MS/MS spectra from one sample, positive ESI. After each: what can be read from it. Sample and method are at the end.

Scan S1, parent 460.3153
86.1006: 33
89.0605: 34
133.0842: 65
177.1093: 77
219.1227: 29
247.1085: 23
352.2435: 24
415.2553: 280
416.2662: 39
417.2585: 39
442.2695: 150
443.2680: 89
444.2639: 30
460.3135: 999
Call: Losses from the precursor: C2H7N to 415.2553. By mass alone: 89.0605 C4H9O2+. Retention time: 156 s.

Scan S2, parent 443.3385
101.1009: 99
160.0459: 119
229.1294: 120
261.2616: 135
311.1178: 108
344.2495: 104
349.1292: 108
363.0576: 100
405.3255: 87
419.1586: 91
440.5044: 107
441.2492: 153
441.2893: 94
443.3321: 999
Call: Tentative composition C23H48NaO6+. Another ion of the same compound would help confirm this. Retention time: 421 s.

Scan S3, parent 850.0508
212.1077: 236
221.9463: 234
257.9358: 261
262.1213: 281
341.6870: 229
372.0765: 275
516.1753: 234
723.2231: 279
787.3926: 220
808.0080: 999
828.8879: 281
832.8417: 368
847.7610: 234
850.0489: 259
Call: Losses from the precursor: C3H6 to 808.0080. Retention time: 259 s.

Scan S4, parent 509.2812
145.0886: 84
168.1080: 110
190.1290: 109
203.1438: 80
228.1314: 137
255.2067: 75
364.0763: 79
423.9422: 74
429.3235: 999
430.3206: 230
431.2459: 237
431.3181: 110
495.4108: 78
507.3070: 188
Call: Tentative composition C22H46NaO9S+. A better scan would help confirm this. Some main peaks are unassigned, so the spectrum may be mixed. Retention time: 377 s.

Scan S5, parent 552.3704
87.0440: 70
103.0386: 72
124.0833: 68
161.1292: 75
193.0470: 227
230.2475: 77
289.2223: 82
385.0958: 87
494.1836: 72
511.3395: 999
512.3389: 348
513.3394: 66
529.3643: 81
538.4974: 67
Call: By mass alone: 103.0386 C4H7O3+, 87.0440 C4H7O2+. Retention time: 300 s.

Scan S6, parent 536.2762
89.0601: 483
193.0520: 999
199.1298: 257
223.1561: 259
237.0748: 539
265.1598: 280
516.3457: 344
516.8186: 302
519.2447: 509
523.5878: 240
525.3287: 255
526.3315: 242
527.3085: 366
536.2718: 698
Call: Tentative composition C24H42NO12+. Likely class: Benzene and substituted derivatives. A better scan would help confirm this. Confidence 0.89. Retention time: 209 s.
Peak assignments: 536.2718 = C24H42NO12+ precursor | 519.2447 = C24H39O12+ (loss of NH3) | 265.1598 = C19H21O+ | 237.0748 = C12H13O5+ | 89.0601 = C4H9O2+

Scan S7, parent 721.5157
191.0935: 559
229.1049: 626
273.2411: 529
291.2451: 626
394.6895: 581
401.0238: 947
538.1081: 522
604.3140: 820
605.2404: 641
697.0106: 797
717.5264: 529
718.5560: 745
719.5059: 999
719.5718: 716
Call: Tentative composition C36H74NaO12+. Another ion of the same compound would help confirm this. Retention time: 431 s.

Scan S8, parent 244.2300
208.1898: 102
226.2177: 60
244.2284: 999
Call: Tentative composition C14H30NO2+. A better scan would help confirm this. Retention time: 322 s.

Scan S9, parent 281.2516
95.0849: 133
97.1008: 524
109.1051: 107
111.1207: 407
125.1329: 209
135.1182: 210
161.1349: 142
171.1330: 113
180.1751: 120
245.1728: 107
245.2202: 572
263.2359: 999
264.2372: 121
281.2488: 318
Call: By mass alone: 135.1182 C10H15+. Retention time: 442 s.

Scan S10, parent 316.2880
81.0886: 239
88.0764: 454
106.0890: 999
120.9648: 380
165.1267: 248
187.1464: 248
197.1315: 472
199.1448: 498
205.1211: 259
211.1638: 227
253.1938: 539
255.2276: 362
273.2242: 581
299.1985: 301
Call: Tentative composition C18H38NO3+. A better scan would help confirm this. Some main peaks are unassigned, so the spectrum may be mixed. Retention time: 358 s.

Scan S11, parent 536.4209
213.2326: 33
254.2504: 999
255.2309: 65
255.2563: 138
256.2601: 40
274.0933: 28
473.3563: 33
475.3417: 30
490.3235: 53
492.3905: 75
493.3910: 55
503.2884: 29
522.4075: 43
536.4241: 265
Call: Formula candidates: C34H54N3O2+ 0.10. Retention time: 364 s.

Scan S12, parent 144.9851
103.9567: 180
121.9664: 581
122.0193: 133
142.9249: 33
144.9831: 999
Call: Reads as inorganic or metal-containing ion. Confidence 0.80. Retention time: 278 s.

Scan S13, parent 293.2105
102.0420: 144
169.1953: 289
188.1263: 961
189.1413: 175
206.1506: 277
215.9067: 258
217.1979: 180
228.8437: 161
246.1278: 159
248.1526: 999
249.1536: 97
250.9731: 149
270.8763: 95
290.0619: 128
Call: Losses from the precursor: C2H7N to 248.1526. By mass alone: 169.1953 C12H25+. Retention time: 146 s.

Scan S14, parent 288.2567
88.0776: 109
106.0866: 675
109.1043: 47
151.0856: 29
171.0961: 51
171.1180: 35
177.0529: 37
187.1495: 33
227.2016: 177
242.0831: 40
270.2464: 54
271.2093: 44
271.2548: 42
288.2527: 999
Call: Likely Lauryl diethanolamide, CCCCCCCCCCCC(=O)N(CCO)CCO or a close isomer (C16H33NO3, [M+H]+). Likely class: Fatty Acyls. A better scan would help confirm this. Confidence 0.85. Retention time: 314 s.
Ranked candidates for C16H33NO3 [M+H]+: 0.39 Lauryl diethanolamide, CCCCCCCCCCCC(=O)N(CCO)CCO | 0.61 none of these
Peak assignments: 288.2527 = C16H34NO3+ precursor | 227.2016 = C14H27O2+ (loss of C2H7NO) | 106.0866 = C4H12NO2+

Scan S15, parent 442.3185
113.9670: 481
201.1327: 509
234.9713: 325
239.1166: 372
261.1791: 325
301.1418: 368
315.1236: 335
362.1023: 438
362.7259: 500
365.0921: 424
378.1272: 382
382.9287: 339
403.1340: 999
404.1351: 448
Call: Tentative composition C22H45NNaO6+. Another ion of the same compound would help confirm this. Some main peaks are unassigned, so the spectrum may be mixed. Retention time: 327 s.

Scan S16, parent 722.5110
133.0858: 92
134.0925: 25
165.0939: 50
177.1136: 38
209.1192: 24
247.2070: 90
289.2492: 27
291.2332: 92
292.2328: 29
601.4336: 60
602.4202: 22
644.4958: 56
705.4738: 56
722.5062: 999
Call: Tentative composition C37H72NO12+. Confidence 0.58. Retention time: 384 s.
Peak assignments: 722.5062 = C37H72NO12+ precursor | 705.4738 = C37H69O12+ (loss of NH3) | 602.4202 = C32H60NO9+ | 601.4336 = C33H61O9+ | 291.2332 = C19H31O2+ | 289.2492 = C20H33O+ | 247.2070 = C17H27O+ | 177.1136 = C8H17O4+ | 133.0858 = C6H13O3+

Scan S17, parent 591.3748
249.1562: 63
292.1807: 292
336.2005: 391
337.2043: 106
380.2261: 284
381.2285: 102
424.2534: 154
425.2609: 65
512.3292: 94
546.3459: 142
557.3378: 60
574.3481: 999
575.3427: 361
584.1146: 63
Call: Formula candidates: C31H51N4O7+ 0.47. Losses from the precursor: NH3 to 574.3481. Retention time: 169 s.

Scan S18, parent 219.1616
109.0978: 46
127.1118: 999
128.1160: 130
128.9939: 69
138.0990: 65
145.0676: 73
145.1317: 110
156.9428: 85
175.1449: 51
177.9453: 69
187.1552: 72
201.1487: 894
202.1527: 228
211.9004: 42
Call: A weak lead: MG 8:0, C11H22O4, [M+H]+. A better scan would help confirm this. Confidence 0.52. Retention time: 255 s.
Peak assignments: 201.1487 = C11H21O3+ (loss of H2O) | 127.1118 = C8H15O+ (loss of C3H8O3)

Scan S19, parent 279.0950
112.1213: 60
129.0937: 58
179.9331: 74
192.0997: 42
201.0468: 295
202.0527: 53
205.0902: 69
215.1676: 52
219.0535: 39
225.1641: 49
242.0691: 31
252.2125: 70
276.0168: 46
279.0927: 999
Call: [M+H]+ of C18H15OP; best candidate, uncertain: Triphenylphosphine oxide, O=P(c1ccccc1)(c1ccccc1)c1ccccc1. Retention time: 270 s.

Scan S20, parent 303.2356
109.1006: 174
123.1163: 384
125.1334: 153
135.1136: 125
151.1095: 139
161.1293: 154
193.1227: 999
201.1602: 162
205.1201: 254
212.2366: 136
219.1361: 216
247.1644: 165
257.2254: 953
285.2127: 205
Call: By mass alone: 125.1334 C9H17+. Retention time: 371 s.

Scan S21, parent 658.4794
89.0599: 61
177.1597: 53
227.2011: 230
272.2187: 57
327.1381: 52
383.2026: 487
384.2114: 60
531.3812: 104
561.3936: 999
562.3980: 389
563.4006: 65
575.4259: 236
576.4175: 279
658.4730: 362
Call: Tentative composition C32H68NO12+. A better scan would help confirm this. Confidence 0.60. Retention time: 381 s.
Peak assignments: 658.4730 = C32H68NO12+ precursor | 561.3936 = C30H57O9+ (loss of C2H11NO3) | 272.2187 = C15H30NO3+ | 227.2011 = C14H27O2+ | 89.0599 = C4H9O2+

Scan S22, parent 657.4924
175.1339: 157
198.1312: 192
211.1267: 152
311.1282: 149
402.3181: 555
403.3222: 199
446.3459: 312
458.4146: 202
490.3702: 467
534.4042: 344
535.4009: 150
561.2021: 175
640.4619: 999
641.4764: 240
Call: Losses from the precursor: NH3 to 640.4619. Retention time: 324 s.

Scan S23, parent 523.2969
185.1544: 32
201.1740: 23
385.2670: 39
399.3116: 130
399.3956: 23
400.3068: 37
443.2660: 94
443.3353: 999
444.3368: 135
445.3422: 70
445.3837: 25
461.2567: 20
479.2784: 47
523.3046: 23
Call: Tentative composition C23H48NaO9S+. A better scan would help confirm this. Confidence 0.71. Retention time: 370 s.
Ranked candidates for C23H48O9S [M+Na]+: 0.39 CCCCCCCCCCCCCOCCOCCOCCOCCOCCOS(=O)(=O)O | 0.61 none of these
Peak assignments: 443.3353 = C23H48NaO6+ (loss of SO3) | 399.3116 = C21H44NaO5+

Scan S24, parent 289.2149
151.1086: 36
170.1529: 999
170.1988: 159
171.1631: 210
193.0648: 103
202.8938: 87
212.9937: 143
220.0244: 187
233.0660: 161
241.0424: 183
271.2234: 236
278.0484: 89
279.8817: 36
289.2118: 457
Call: Likely formula C14H28N2O4 ([M+H]+, ion C14H29N2O4+). A better scan would help confirm this. Confidence 0.77. Retention time: 190 s.
Ranked candidates for C14H28N2O4 [M+H]+: 0.33 2-[2-hydroxyethyl-[2-(octanoylamino)ethyl]amino]acetic acid, CCCCCCCC(=O)NCCN(CCO)CC(=O)O | 0.67 none of these
Peak assignments: 289.2118 = C14H29N2O4+ precursor | 170.1529 = C10H20NO+

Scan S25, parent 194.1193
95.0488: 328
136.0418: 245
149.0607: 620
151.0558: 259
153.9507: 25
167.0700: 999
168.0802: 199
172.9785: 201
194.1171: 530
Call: Tentative composition C11H16NO2+. A better scan would help confirm this. Some main peaks are unassigned, so the spectrum may be mixed. Retention time: 313 s.

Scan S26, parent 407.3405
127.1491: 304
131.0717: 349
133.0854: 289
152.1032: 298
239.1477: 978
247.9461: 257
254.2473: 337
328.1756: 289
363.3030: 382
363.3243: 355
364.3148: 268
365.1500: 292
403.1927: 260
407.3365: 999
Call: Composition C22H47O6+; not identified further. A better scan would help confirm this. Retention time: 404 s.

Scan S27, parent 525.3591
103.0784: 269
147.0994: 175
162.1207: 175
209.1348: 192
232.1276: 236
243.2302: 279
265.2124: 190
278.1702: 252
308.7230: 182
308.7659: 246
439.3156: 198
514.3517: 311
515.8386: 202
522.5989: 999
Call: Not annotated. Retention time: 428 s.

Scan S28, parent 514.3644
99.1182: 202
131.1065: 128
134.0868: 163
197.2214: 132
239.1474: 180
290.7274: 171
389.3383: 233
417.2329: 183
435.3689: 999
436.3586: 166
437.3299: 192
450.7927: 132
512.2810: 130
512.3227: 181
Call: By mass alone: 99.1182 C7H15+. Retention time: 428 s.

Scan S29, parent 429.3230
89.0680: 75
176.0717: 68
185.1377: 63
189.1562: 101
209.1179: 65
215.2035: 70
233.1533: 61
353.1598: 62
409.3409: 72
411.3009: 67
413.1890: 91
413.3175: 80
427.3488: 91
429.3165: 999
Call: Tentative composition C22H46NaO6+. Another ion of the same compound would help confirm this. Retention time: 405 s.

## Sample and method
MS platform: maXis
Preparation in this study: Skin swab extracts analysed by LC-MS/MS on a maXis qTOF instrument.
Run type: pooled QC
Title: skin swabs
